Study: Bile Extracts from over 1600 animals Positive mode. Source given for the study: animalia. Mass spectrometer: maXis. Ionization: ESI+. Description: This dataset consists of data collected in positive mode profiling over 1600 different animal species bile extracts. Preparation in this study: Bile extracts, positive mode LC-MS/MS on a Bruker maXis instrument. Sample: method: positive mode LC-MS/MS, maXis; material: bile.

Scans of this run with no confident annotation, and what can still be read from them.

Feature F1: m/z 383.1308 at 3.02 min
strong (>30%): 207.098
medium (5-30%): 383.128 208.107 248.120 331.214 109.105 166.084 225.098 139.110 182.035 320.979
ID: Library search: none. Formula: undetermined. Precursor loses C6H8O6 to 207.098.

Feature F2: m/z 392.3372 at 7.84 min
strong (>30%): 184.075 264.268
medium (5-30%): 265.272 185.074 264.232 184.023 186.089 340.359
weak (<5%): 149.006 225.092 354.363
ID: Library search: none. Tentative formulas, best first: C21H46NO5+ (score 0.35, explains 54%).

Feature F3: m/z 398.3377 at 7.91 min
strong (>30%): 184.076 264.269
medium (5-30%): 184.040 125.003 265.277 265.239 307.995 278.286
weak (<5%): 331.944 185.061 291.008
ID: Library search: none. Tentative formulas, best first: C22H44N3O3+ (score 0.41, explains 76%); C27H44NO+ (score 0.18, explains 62%).

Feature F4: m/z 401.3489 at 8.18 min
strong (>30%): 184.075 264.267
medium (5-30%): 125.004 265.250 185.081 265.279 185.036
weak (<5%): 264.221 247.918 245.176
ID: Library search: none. Tentative formulas, best first: C26H45N2O+ (score 0.25, explains 66%).
